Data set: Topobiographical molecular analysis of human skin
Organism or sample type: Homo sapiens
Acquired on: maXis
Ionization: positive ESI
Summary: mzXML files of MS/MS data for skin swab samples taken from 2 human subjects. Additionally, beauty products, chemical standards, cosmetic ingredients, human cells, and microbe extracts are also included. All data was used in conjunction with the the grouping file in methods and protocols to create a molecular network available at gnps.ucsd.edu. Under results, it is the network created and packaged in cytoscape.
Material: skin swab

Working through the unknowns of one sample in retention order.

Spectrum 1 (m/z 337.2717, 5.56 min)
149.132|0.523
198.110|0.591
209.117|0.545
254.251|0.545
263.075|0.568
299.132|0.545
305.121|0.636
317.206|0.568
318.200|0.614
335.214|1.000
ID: Best ion formula, uncertain: C19H38NaO3+. Another ion of the same compound would help confirm this.

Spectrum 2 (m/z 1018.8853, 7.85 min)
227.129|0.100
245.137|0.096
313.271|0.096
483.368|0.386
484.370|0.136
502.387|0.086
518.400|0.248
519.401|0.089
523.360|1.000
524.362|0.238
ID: Best ion formula, uncertain: C66H116NO6+. Much of the strong signal is not assigned to this ion.

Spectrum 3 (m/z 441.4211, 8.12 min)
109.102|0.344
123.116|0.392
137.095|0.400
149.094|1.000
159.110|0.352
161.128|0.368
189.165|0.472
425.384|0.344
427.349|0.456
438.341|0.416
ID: Best ion formula, uncertain: C30H53N2+.
